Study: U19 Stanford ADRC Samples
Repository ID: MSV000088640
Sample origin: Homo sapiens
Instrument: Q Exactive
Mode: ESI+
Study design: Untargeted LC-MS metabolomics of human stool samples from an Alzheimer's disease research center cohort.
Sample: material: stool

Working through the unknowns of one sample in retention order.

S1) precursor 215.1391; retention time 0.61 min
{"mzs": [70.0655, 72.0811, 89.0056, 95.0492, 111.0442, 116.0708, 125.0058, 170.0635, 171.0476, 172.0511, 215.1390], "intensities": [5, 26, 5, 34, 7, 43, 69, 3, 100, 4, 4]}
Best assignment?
Ion C10H19N2O3+, likely [M+H]+ of C10H18N2O3; structure open. Some main peaks are unassigned, so the spectrum may be mixed.

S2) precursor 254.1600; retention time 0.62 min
{"mzs": [87.0441, 89.0598, 95.0493, 103.0391, 124.0759, 142.0477, 152.9949, 162.9791, 163.0965, 180.9897, 191.0916, 195.1134, 209.1023, 210.1128, 211.1058, 236.0918, 237.1239, 237.1600], "intensities": [68, 21, 18, 34, 23, 47, 51, 21, 89, 59, 24, 38, 100, 20, 22, 17, 21, 20], "label": ["C4H7O2+", "C4H9O2+", "C6H7O+", "C4H7O3+", "C7H10NO+", "", "", "", "C7H15O4+ (C3H9NO2 lost)", "", "C8H15O5+ (C2H9NO lost)", "", "C8H17O6+ (C2H7N lost)", "", "", "", "", ""]}
Which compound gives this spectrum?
Ion formula probably C10H24NO6+. Confidence 0.63.

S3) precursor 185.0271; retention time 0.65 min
{"mzs": [81.0337, 84.9598, 94.0413, 109.0650, 111.0442, 114.9567, 117.9799, 125.0058, 125.0601, 126.0091, 126.0136, 126.0552, 139.0215, 140.0709, 149.0710, 153.0548, 164.0541, 185.0270], "intensities": [12, 12, 11, 8, 68, 6, 9, 100, 7, 7, 7, 6, 15, 7, 6, 8, 7, 38], "label": ["C5H5O+", "", "C6H6O+•", "C7H9O+ (CO2S lost)", "C6H7O2+ (C2H2OS lost)", "", "", "C6H5OS+ (C2H4O2 lost)", "C7H9O2+ (COS lost)", "", "", "", "C7H7OS+ (CH2O2 lost)", "", "", "C8H9O3+ (S lost)", "", "C8H9O3S+ (precursor)"]}
What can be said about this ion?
Ion formula probably C8H9O3S+. Confidence 0.68.
Candidates for C8H8O3S [M+H]+, with the chance of each: 0.26 2-(4-hydroxyphenyl)sulfanylacetic acid, O=C(O)CSc1ccc(O)cc1 | 0.74 something else

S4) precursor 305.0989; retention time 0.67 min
{"mzs": [58.0656, 85.0286, 86.0966, 92.9828, 95.0492, 102.0551, 110.0966, 111.0442, 118.0323, 127.0392, 131.9940, 138.0917, 139.0952, 143.0165, 147.9888, 150.0044, 151.0085, 305.0988], "intensities": [4, 4, 5, 14, 9, 8, 17, 4, 16, 8, 14, 42, 4, 22, 53, 100, 4, 5], "label": ["C3H8N+", "", "C5H12N+", "C2H5S2+", "C6H7O+", "C4H8NO2+", "C7H12N+", "", "C4H8NOS+", "C6H7O3+", "C4H6NS2+", "C8H12NO+", "", "C6H7O2S+", "C4H6NOS2+", "C4H8NOS2+", "", "C12H21N2O3S2+ (precursor)"]}
What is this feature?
Ion formula probably C12H21N2O3S2+. Confidence 0.59.

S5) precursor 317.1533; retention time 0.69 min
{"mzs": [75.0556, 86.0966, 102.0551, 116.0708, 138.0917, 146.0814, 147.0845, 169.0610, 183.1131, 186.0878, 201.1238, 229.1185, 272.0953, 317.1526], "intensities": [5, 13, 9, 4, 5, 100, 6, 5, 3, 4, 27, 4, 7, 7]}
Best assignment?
Candidate ion formulas, none certain: C14H25N2O4S+, score 0.57. If right, neutral C14H24N2O4S, [M+H]+. If C14H25N2O4S+: fragment formulas: 272.0953 C12H18NO4S+, 201.1238 C9H17N2O3+, 169.0610 C7H9N2O3+, 146.0814 C6H12NO3+, 138.0917 C8H12NO+, 102.0551 C4H8NO2+, 86.0966 C5H12N+, 75.0556 C2H7N2O+.

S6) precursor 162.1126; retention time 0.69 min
{"mzs": [71.0494, 74.0603, 81.0701, 84.9599, 85.0285, 87.0441, 94.0414, 98.0601, 99.0805, 105.0338, 116.0531, 116.0707, 127.0756, 128.0791, 134.0815, 141.0700, 144.0658, 162.1125], "intensities": [5, 6, 9, 19, 17, 4, 11, 6, 4, 10, 9, 4, 100, 11, 6, 10, 5, 6], "label": ["C4H7O+ (C3H9NO2 lost)", "", "C6H9+ (CH7NO3 lost)", "", "C4H5O2+ (C3H11NO lost)", "C4H7O2+ (C3H9NO lost)", "C6H6O+•", "", "C6H11O+ (CH5NO2 lost)", "", "", "", "C7H11O2+ (H2O + NH3 lost)", "", "", "", "", "C7H16NO3+ (precursor)"]}
Identity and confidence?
Ion C7H16NO3+, likely [M+NH4]+ of C7H12O3; structure open. Confidence 0.90.

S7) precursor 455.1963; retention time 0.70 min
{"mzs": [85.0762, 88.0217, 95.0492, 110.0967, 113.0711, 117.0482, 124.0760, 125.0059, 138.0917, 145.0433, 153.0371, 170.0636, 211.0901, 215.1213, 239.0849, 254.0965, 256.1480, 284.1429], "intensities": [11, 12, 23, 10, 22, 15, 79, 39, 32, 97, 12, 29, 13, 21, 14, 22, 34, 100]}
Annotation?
By mass alone: 138.0917 C8H12NO+, 124.0760 C7H10NO+, 113.0711 C5H9N2O+, 110.0967 C7H12N+, 95.0492 C6H7O+, 85.0762 C4H9N2+. Candidate ion formulas, none certain: C20H31N4O6S+, score 0.49.

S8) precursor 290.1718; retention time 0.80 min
{"mzs": [72.0447, 74.0603, 86.0602, 86.0966, 88.0216, 90.0174, 95.0492, 96.0445, 102.0551, 113.0712, 116.0345, 118.0124, 118.0499, 131.0818, 132.1023, 159.0766, 272.1610, 272.1857], "intensities": [41, 40, 55, 74, 18, 76, 23, 18, 14, 55, 17, 26, 23, 100, 58, 91, 23, 13], "label": ["C3H6NO+", "C3H8NO+", "C4H8NO+", "C5H12N+", "", "", "C6H7O+", "C5H6NO+", "C4H8NO2+", "C5H9N2O+", "C4H6NO3+", "", "C4H8NO3+", "C5H11N2O2+", "C6H14NO2+", "C6H11N2O3+", "C12H22N3O4+ (H2O lost)", ""]}
Identity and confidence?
Ion formula probably C12H24N3O5+. Confidence 0.60.
Candidates for C12H23N3O5 [M+H]+, with the chance of each: 0.05 Thr-Gly-Ile, CCC(C)C(NC(=O)CNC(=O)C(N)C(C)O)C(=O)O | 0.05 Thr-Gly-Leu, CC(C)CC(NC(=O)CNC(=O)C(N)C(C)O)C(=O)O | 0.04 Gly-Thr-Leu, CC(C)CC(NC(=O)C(NC(=O)CN)C(C)O)C(=O)O | 0.86 something else

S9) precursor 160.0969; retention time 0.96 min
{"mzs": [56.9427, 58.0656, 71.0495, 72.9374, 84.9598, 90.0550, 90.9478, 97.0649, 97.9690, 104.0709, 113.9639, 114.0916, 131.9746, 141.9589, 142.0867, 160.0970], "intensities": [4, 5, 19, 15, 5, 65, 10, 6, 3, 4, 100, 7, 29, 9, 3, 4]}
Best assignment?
Ion C7H14NO3+, likely [M+H]+ of C7H13NO3; structure open. Some main peaks are unassigned, so the spectrum may be mixed.

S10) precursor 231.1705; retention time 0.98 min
{"mzs": [55.0547, 72.0811, 73.0844, 86.0966, 87.0999, 118.0865, 132.1022, 185.1651, 231.1704], "intensities": [4, 100, 5, 97, 5, 3, 8, 5, 10], "label": ["C4H7+", "C4H10N+", "", "C5H12N+", "", "", "C6H14NO2+ (C5H9NO lost)", "C10H21N2O+ (CH2O2 lost)", "C11H23N2O3+ (precursor)"]}
What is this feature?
Ion C11H23N2O3+, likely [M+H]+ of C11H22N2O3; structure open. Likely class: Carboxylic acids and derivatives. Confidence 0.97.
Candidates for C11H22N2O3 [M+H]+, with the chance of each: 0.13 Valylleucine, CC(C)CC(NC(=O)C(N)C(C)C)C(=O)O | 0.09 ValylIsoleucine, CCC(C)C(NC(=O)C(N)C(C)C)C(=O)O | 0.78 something else

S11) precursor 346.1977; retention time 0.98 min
{"mzs": [60.0450, 72.0811, 84.0446, 86.0965, 102.0551, 116.0708, 118.0865, 126.0552, 138.0917, 154.0501, 167.0818, 171.0767, 183.1133, 189.0874, 201.1239, 211.1079, 217.0822, 258.1129], "intensities": [12, 92, 14, 23, 17, 13, 100, 19, 12, 18, 79, 15, 80, 53, 69, 19, 58, 13], "label": ["C2H6NO+", "C4H10N+", "C4H6NO+", "C5H12N+", "C4H8NO2+", "C5H10NO2+", "C5H12NO2+", "C6H8NO2+", "C8H12NO+", "C7H8NO3+", "C8H11N2O2+", "C7H11N2O3+", "C9H15N2O2+", "C7H13N2O4+", "C9H17N2O3+", "C10H15N2O3+", "C8H13N2O5+", ""]}
Annotation?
[M+H]+ of C15H27N3O6; a weak lead is Glu-Val-Val, CC(C)C(NC(=O)C(NC(=O)C(N)CCC(=O)O)C(C)C)C(=O)O or something close to it. Likely class: Polypeptides. Confidence 0.52.
Candidates for C15H27N3O6 [M+H]+, with the chance of each: 0.41 Glu-Val-Val, CC(C)C(NC(=O)C(NC(=O)C(N)CCC(=O)O)C(C)C)C(=O)O | 0.59 something else

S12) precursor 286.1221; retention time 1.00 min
{"mzs": [72.0447, 88.0217, 115.0505, 127.0215, 138.0555, 147.0589, 159.0224, 241.0643, 286.1220], "intensities": [5, 8, 100, 11, 3, 5, 21, 22, 4], "label": ["C3H6NO+", "C3H6NS+", "C4H7N2O2+", "C6H7OS+", "", "C5H11N2OS+", "C5H7N2O2S+", "C10H13N2O3S+ (C2H7N lost)", "C12H20N3O3S+ (precursor)"]}
Best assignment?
Ion formula probably C12H20N3O3S+. Confidence 0.52.

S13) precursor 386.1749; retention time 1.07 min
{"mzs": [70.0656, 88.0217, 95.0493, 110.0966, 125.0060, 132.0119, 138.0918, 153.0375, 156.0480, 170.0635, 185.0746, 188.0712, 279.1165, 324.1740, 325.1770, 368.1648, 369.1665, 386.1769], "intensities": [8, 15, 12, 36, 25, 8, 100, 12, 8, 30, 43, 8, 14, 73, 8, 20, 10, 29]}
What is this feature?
Losses from the precursor: H2O to 368.1648. Candidate ion formulas, none certain: C17H28N3O5S+, score 0.82. If right, neutral C17H27N3O5S, [M+H]+. If C17H28N3O5S+: main product ions: 368.1648 C17H26N3O4S+, 324.1740 C16H26N3O2S+, 279.1165 C14H19N2O2S+, 188.0712 C11H10NO2+, 185.0746 C8H13N2OS+, 170.0635 C8H12NOS+, 156.0480 C7H10NOS+, 153.0375 C8H9OS+, 138.0918 C8H12NO+, 132.0119 C4H6NO2S+, 125.0060 C6H5OS+, 110.0966 C7H12N+, 95.0493 C6H7O+, 88.0217 C3H6NS+, 70.0656 C4H8N+.

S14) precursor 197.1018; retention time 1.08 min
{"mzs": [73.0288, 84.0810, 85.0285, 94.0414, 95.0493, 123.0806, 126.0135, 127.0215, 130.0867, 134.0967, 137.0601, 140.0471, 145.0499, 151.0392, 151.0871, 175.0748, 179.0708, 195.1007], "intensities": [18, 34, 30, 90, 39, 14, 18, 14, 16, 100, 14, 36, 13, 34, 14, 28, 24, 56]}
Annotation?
By mass alone: 151.0871 C8H11N2O+, 130.0867 C6H12NO2+, 84.0810 C5H10N+. Possible markers: 84.0810 (lysine or pipecolate immonium).

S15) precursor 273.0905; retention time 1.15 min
{"mzs": [72.0448, 81.0338, 87.0442, 90.9767, 102.0552, 116.0708, 125.0236, 126.0270, 185.0268, 202.0538, 256.0459, 273.0905], "intensities": [7, 10, 17, 4, 11, 4, 100, 5, 4, 7, 4, 43], "label": ["C3H6NO+", "C5H5O+", "C4H7O2+", "", "C4H8NO2+", "", "C6H5O3+", "", "", "C8H12NO3S+ (C3H5NO lost)", "", "C11H17N2O4S+ (precursor)"]}
What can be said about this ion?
Ion formula probably C11H17N2O4S+. Confidence 0.51.

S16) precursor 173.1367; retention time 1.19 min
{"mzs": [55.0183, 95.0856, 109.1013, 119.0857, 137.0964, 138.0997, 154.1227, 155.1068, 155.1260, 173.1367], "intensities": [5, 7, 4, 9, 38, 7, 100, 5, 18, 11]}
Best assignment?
[M+H]+ of C9H17NO2, probably gabapentin, NCC1(CC(=O)O)CCCCC1. Likely class: Carboxylic acids and derivatives. The selected precursor is its M+1 isotope peak. Confidence 0.82.

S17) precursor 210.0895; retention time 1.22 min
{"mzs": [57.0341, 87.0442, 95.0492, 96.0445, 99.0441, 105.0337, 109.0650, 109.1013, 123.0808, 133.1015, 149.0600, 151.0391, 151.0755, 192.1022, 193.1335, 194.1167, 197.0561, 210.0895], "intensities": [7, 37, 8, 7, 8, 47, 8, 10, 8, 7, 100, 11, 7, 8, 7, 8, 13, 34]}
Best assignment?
By mass alone: 133.1015 C10H13+, 109.0650 C7H9O+, 96.0445 C5H6NO+, 95.0492 C6H7O+, 87.0442 C4H7O2+, 57.0341 C3H5O+. Candidate ion formulas, none certain: C7H17NO4P+, score 0.22.

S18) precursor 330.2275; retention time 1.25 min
{"mzs": [137.0965, 149.0598, 154.1229, 172.1334, 173.1369], "intensities": [4, 6, 23, 100, 11], "label": ["C9H13O+", "C9H9O2+", "C9H16NO+", "C9H18NO2+", ""]}
Identity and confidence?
Ion formula probably C17H32NO5+. Confidence 0.78.

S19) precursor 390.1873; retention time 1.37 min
{"mzs": [57.0704, 71.0858, 84.0446, 86.0966, 102.0550, 129.0662, 132.1022, 149.0236, 167.0340, 167.0819, 195.0771, 213.0872, 231.0978, 241.0818, 243.1343], "intensities": [10, 11, 18, 25, 9, 4, 25, 100, 10, 4, 7, 4, 3, 9, 5], "label": ["C4H9+", "C5H11+", "C4H6NO+", "C5H12N+", "C4H8NO2+", "", "C6H14NO2+", "C8H5O3+", "C8H7O4+", "", "C9H11N2O3+", "C9H13N2O4+", "", "C10H13N2O5+", "C11H19N2O4+"]}
Annotation?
[M+H]+ of C16H27N3O8; a weak lead is Glu-Glu-Ile, CCC(C)C(NC(=O)C(CCC(=O)O)NC(=O)C(N)CCC(=O)O)C(=O)O or something close to it. Likely class: Polypeptides. Confidence 0.51.
Candidates for C16H27N3O8 [M+H]+, with the chance of each: 0.30 Glu-Glu-Leu, CC(C)CC(NC(=O)C(CCC(=O)O)NC(=O)C(N)CCC(=O)O)C(=O)O | 0.13 Glu-Glu-Ile, CCC(C)C(NC(=O)C(CCC(=O)O)NC(=O)C(N)CCC(=O)O)C(=O)O | 0.57 something else

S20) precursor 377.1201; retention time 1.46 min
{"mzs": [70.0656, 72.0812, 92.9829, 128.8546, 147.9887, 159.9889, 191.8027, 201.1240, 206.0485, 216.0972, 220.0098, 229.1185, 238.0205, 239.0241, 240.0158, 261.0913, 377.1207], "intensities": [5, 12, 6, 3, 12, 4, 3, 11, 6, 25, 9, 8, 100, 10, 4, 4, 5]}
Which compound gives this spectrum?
Candidate ion formulas, none certain: C15H25N2O5S2+, score 0.52. If right, neutral C15H24N2O5S2, [M+H]+. If C15H25N2O5S2+: assigned ions: 238.0205 C7H12NO4S2+, 229.1185 C10H17N2O4+, 220.0098 C7H10NO3S2+, 206.0485 C7H12NO4S+, 201.1240 C9H17N2O3+, 147.9887 C4H6NOS2+, 72.0812 C4H10N+, 70.0656 C4H8N+.

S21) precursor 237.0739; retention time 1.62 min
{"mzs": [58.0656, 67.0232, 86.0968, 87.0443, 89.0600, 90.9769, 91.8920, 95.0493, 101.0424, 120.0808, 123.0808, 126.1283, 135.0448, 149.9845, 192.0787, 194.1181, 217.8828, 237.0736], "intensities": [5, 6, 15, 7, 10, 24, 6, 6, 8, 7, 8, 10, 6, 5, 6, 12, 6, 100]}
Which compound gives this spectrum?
By mass alone: 123.0808 C8H11O+, 95.0493 C6H7O+, 89.0600 C4H9O2+, 87.0443 C4H7O2+, 86.0968 C5H12N+, 58.0656 C3H8N+. Possible markers: 89.0600 (polyethylene glycol unit), 86.0968 (leucine or isoleucine immonium).

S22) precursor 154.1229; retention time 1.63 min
{"mzs": [51.9406, 67.0546, 72.9375, 81.0701, 93.0701, 95.0493, 95.0856, 97.0649, 99.0441, 108.0445, 109.0651, 109.1015, 111.0443, 113.9640, 136.0396, 137.0601, 137.0966, 154.1229], "intensities": [4, 6, 4, 8, 4, 6, 12, 11, 8, 3, 8, 6, 6, 9, 4, 5, 8, 100], "label": ["", "C5H7+ (C4H9NO lost)", "", "C6H9+ (C3H7NO lost)", "C7H9+ (C2H7NO lost)", "C6H7O+ (C3H9N lost)", "C7H11+ (C2H5NO lost)", "C6H9O+ (C3H7N lost)", "", "", "C7H9O+ (C2H7N lost)", "C8H13+ (CH3NO lost)", "", "", "", "", "C9H13O+ (NH3 lost)", "C9H16NO+ (precursor)"]}
What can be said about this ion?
Ion C9H16NO+, likely [M+H]+ of C9H15NO; structure open. Confidence 0.80.

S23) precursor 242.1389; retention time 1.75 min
{"mzs": [56.0500, 58.0656, 70.0655, 74.0603, 100.0758, 118.0865, 119.0898, 139.0393, 180.1023, 242.1389], "intensities": [14, 3, 7, 7, 16, 100, 5, 4, 5, 91], "label": ["C3H6N+", "", "C4H8N+", "C3H8NO+", "C5H10NO+", "C5H12NO2+", "", "", "C10H14NO2+ (C2H6O2 lost)", "C12H20NO4+ (precursor)"]}
What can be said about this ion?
[M+H]+ of C12H19NO4; best candidate, uncertain: 3-[2-(2-methoxyphenoxy)ethylamino]propane-1,2-diol, COc1ccccc1OCCNCC(O)CO. Confidence 0.64.
Candidates for C12H19NO4 [M+H]+, with the chance of each: 0.64 3-[2-(2-methoxyphenoxy)ethylamino]propane-1,2-diol, COc1ccccc1OCCNCC(O)CO | 0.36 something else

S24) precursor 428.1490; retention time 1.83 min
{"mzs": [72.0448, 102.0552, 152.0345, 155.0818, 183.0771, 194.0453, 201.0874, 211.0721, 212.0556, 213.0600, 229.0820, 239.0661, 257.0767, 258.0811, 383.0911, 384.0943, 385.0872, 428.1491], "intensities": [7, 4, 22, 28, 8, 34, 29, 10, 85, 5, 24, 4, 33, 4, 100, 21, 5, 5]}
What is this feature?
Losses from the precursor: C2H7N to 383.0911. Candidate ion formulas, none certain: C18H26N3O7S+, score 0.66. If right, neutral C18H25N3O7S, [M+H]+. If C18H26N3O7S+: assigned ions: 383.0911 C16H19N2O7S+, 257.0767 C10H13N2O6+, 229.0820 C9H13N2O5+, 212.0556 C9H10NO5+, 211.0721 C9H11N2O4+, 201.0874 C8H13N2O4+, 194.0453 C9H8NO4+, 183.0771 C8H11N2O3+, 155.0818 C7H11N2O2+, 152.0345 C7H6NO3+, 102.0552 C4H8NO2+, 72.0448 C3H6NO+.

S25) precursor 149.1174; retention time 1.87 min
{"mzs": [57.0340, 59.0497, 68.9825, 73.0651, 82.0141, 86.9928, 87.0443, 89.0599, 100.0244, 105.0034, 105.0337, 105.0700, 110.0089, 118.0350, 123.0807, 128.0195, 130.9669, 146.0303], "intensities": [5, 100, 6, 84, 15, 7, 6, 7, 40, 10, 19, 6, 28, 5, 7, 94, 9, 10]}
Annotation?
Ion C7H17O3+, likely [M+H]+ of C7H16O3; structure open.
